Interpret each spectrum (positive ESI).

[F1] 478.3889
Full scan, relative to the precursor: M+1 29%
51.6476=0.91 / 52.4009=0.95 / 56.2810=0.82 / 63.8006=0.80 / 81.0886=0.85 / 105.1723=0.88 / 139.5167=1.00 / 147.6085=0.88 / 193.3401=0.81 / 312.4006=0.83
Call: Tentative composition C29H52NO4+. A better scan would help confirm this. Some main peaks are unassigned, so the spectrum may be mixed. Observed at 363 s. Collision energy 23.

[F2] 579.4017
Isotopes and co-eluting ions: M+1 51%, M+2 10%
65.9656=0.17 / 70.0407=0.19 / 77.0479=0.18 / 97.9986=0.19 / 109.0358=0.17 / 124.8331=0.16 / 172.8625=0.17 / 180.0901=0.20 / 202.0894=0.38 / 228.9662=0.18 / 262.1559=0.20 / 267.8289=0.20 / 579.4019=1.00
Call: Tentative composition C32H60KO6+. Another ion of the same compound would help confirm this. Observed at 364 s. Collision energy 23.

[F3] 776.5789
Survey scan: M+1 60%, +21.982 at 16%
184.0733=1.00 C5H15NO4P+ / 758.5692=0.05 C42H81NO8P+ / 776.5792=0.36 precursor
Call: A weak lead: PC 34:1;O, C42H82NO9P, [M+H]+. A better scan would help confirm this. (p = 0.69). Observed at 365 s. Collision energy 23.

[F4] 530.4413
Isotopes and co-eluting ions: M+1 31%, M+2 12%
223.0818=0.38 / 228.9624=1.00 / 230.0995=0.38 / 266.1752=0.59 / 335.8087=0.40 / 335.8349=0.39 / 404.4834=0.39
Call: Tentative composition C30H60NO6+. A better scan would help confirm this. Observed at 366 s. Collision energy 23.

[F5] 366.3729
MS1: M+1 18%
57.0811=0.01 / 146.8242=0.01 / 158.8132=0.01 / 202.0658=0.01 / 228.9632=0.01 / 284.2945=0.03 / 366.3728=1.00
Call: Tentative composition C24H48NO+. Observed at 366 s. Collision energy 23.

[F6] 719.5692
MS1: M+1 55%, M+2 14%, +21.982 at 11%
184.0732=1.00 C5H15NO4P+ / 465.3441=0.08 C23H50N2O5P+ / 701.5561=0.02
Call: Ion C39H80N2O7P+, likely [M+H]+ of C39H79N2O7P; structure open. (p = 0.87). Observed at 367 s. Collision energy 23.

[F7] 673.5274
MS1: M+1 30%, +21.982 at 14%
184.0733=1.00 C5H15NO4P+ / 673.5236=0.03 precursor
Call: Ion C37H74N2O6P+, likely [M+H]+ of C37H73N2O6P; structure open. (p = 0.81). Observed at 368 s. Collision energy 23.

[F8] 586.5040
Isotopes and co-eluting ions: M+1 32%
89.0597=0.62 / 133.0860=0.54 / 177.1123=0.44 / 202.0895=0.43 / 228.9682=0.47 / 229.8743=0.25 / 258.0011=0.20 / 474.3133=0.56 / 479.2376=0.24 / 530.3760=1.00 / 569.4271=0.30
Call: Ion formula C34H68NO6+; adduct and structure open. A better scan would help confirm this. Some main peaks are unassigned, so the spectrum may be mixed. Observed at 368 s. Collision energy 23.

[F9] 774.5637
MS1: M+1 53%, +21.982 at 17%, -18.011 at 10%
184.0734=1.00 C5H15NO4P+ / 756.5484=0.07 / 774.5637=0.45 precursor
Call: Likely the lipid PC 34:2;O (C42H80NO9P, [M+H]+). (p = 0.82). Observed at 368 s. Collision energy 23.

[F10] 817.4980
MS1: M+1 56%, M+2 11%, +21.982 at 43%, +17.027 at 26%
107.9670=0.03 / 115.0756=0.06 C6H11O2+ / 120.9663=0.06 / 171.1383=0.04 C10H19O2+ / 184.0733=0.18 C9H12O4+• / 202.0893=0.04 / 313.2747=0.08 / 385.2748=0.05 C25H37O3+ / 407.2552=0.16 / 433.2323=0.48 C19H39NaO7P+ / 459.2495=0.04 C23H40O7P+ / 479.2180=0.03 / 505.2318=1.00 C25H39NaO7P+ / 817.4954=0.27 precursor
Call: Tentative composition C44H75NaO10P+. Observed at 369 s. Collision energy 23.

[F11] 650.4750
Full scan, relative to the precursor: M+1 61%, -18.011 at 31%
74.0262=0.02 / 76.9170=0.02 / 184.0733=1.00 C5H15NO4P+ / 287.0466=0.02 / 650.4768=0.19 precursor
Call: Ion C34H69NO8P+, likely [M+H]+ of C34H68NO8P; structure open. Class: Glycerophospholipids. (p = 0.81). Observed at 369 s. Collision energy 23.

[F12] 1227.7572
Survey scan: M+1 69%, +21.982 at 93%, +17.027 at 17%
186.0762=0.07 C8H12NO4+ / 204.0867=0.38 C8H14NO5+ / 264.2684=0.24 C18H34N+ / 366.1394=0.02 / 502.4980=0.16 C34H64NO+ / 504.5139=0.02 / 520.5085=1.00 / 521.5120=0.04 / 682.5604=0.11 / 844.6129=0.20 C46H86NO12+ / 1006.6667=0.26 C52H96NO17+ / 1209.7468=0.09 C60H109N2O22+
Call: Ion formula C60H111N2O23+; adduct and structure open. (p = 0.98). Observed at 371 s. Collision energy 23.

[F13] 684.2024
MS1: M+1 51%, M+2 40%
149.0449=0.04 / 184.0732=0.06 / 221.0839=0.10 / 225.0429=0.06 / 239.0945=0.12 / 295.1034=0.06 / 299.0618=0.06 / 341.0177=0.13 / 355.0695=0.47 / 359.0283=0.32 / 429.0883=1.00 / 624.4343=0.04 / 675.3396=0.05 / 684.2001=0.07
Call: Likely siloxane background ion. (p = 0.95). Observed at 371 s. Collision energy 23.

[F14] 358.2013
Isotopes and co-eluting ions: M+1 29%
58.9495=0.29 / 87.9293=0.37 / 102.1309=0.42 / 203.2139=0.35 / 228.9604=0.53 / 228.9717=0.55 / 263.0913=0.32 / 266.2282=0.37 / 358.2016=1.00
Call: Tentative composition C21H28NO4+. A better scan would help confirm this. Observed at 372 s. Collision energy 23.

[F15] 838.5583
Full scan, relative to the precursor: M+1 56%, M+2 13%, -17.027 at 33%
117.8923=0.17 / 141.1147=0.14 / 184.0731=1.00 C5H15NO4P+ / 189.9332=0.15 / 202.0893=0.29 / 206.1424=0.14 / 286.8849=0.17 / 327.2539=0.16 / 686.6655=0.17 / 691.6139=0.15 / 838.5534=0.23 precursor
Call: Tentative composition C46H81NO10P+. (p = 0.57). Observed at 372 s. Collision energy 23.

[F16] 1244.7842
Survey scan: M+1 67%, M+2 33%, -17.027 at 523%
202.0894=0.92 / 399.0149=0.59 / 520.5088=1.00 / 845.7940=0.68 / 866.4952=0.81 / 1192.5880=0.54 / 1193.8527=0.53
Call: Ion formula C60H114N3O23+; adduct and structure open. Another ion of the same compound would help confirm this. Some main peaks are unassigned, so the spectrum may be mixed. Observed at 372 s. Collision energy 23.

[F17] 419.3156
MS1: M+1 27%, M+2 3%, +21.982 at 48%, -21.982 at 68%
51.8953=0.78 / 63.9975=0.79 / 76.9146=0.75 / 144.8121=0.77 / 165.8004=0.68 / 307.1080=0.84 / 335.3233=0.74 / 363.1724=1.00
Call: Ion formula C26H43O4+; adduct and structure open. A better scan would help confirm this. Some main peaks are unassigned, so the spectrum may be mixed. Observed at 372 s. Collision energy 23.

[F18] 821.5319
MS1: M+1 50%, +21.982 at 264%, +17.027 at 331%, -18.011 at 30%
184.0738=0.08 / 269.2277=0.03 / 293.2267=0.06 C22H29+ / 311.2373=0.06 C22H31O+ / 339.2892=1.00 C21H39O3+ / 385.2736=0.44 C25H37O3+ / 459.2480=0.09 / 483.2481=0.08 / 547.8484=0.02 / 649.5185=0.04 / 821.5262=0.10 precursor
Call: Ion C46H78O10P+, likely [M+H]+ of C46H77O10P; structure open. (p = 0.80). Observed at 373 s. Collision energy 23.

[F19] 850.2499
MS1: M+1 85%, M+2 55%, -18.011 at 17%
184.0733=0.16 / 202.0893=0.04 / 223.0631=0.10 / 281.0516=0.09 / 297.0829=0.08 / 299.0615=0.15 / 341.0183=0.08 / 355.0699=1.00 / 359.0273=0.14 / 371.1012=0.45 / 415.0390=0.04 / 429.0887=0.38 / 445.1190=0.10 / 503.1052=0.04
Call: Likely siloxane background ion. (p = 0.95). Observed at 373 s. Collision energy 23.

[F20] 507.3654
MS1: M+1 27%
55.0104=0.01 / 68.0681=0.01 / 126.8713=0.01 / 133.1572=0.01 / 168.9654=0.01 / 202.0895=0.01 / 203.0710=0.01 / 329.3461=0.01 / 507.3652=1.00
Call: Ion formula C28H52NaO6+; adduct and structure open. Another ion of the same compound would help confirm this. Observed at 373 s. Collision energy 23.

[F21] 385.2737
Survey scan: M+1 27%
67.0542=0.07 C5H7+ / 81.0698=0.05 C6H9+ / 91.0543=0.06 C7H7+ / 93.0699=0.10 C7H9+ / 95.0855=0.05 C7H11+ / 105.0698=0.05 C8H9+ / 117.0699=0.04 C9H9+ / 119.0855=0.07 C9H11+ / 121.1011=0.04 C9H13+ / 133.1012=0.06 C10H13+ / 145.1012=0.04 C11H13+ / 173.0959=0.04 C12H13O+ / 202.0778=0.12 / 385.2735=1.00 precursor
Call: Ion formula C25H37O3+; adduct and structure open. (p = 0.98). Observed at 373 s. Collision energy 23.

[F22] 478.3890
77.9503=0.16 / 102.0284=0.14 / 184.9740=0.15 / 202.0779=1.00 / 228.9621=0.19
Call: Tentative composition C29H52NO4+. The spectrum may be mixed. Observed at 374 s. Collision energy 23.

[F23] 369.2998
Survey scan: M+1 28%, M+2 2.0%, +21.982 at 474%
57.0699=0.12 C4H9+ / 67.0543=0.01 / 71.0855=0.01 C5H11+ / 81.0699=0.08 C6H9+ / 99.0805=0.04 C6H11O+ / 109.1012=0.03 C8H13+ / 127.1118=0.23 C8H15O+ / 145.1223=0.01 / 155.1432=0.02 C10H19O+ / 202.0775=0.03 / 225.1848=0.01 C14H25O2+ / 369.2999=1.00 precursor
Call: Tentative composition C22H41O4+. Observed at 375 s. Collision energy 23.

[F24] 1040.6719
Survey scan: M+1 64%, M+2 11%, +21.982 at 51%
202.0782=0.08 / 264.2687=0.19 C18H34N+ / 506.4930=0.19 C33H64NO2+ / 518.4929=0.60 C34H64NO2+ / 520.5086=0.05 / 536.5035=1.00 / 537.5067=0.04 / 698.5554=0.09 C40H76NO8+ / 860.6047=0.08 / 1022.6611=0.12 C52H96NO18+
Call: Ion C52H98NO19+, likely [M+H]+ of C52H97NO19; structure open. (p = 0.88). Observed at 375 s. Collision energy 23.

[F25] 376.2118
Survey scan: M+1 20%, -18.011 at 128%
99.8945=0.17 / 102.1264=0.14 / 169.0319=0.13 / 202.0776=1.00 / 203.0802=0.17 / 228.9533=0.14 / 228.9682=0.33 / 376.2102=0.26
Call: Tentative composition C21H30NO5+. Another ion of the same compound would help confirm this. Observed at 375 s. Collision energy 23.

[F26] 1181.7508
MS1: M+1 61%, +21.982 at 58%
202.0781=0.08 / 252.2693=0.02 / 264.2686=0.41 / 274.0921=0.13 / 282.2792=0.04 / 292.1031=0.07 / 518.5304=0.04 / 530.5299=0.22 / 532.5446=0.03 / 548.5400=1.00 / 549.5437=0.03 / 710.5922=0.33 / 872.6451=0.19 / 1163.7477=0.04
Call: Ion C59H109N2O21+, likely [M+H]+ of C59H108N2O21; structure open. Some main peaks are unassigned, so the spectrum may be mixed. Observed at 376 s. Collision energy 23.

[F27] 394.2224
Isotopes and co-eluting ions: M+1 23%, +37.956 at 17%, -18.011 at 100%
59.1105=0.16 / 59.5431=0.15 / 61.1800=0.14 / 64.6844=0.16 / 86.5872=0.13 / 109.2899=0.14 / 202.0781=1.00 C16H10+•
Call: Tentative composition C21H32NO6+. A better scan would help confirm this. (p = 0.77). Observed at 376 s. Collision energy 23.
Possible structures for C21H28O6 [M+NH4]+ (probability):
  Bisphenol A bis(2,3-dihydroxypropyl) ether, CC(C)(c1ccc(OCC(O)CO)cc1)c1ccc(OCC(O)CO)cc1 11%
  something else 89%

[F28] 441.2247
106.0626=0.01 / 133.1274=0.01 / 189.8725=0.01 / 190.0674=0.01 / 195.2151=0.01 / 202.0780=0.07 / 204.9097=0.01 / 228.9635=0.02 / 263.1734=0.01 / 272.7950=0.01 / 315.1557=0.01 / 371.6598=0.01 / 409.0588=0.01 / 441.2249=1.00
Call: Tentative composition C24H34NaO6+. A better scan would help confirm this. The spectrum may be mixed. Observed at 376 s. Collision energy 23.

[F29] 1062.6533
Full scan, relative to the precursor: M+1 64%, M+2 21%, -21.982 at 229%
202.0781=0.04 C16H10+• / 203.0817=0.01 / 417.2721=0.01 / 717.3409=0.01 / 876.7110=0.01 / 900.5970=0.01 / 1062.6543=1.00 precursor
Call: Ion C52H97NNaO19+, likely [M+Na]+ of C52H97NO19; structure open. Another ion of the same compound would help confirm this. (p = 0.82). Observed at 376 s. Collision energy 23.

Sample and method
Source: Homo sapiens
Acquired on: Thermo Orbitrap Exploris 240
Preparation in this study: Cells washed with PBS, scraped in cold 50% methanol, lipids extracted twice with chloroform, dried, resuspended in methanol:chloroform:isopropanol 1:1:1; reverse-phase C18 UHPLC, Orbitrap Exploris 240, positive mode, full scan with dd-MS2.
Material: cultured fibroblast cells
Strain: HFF-hTERT fibroblasts
Treatment: HCMV infection (TB40/E-GFP)
Time: 48 hours post infection
Project: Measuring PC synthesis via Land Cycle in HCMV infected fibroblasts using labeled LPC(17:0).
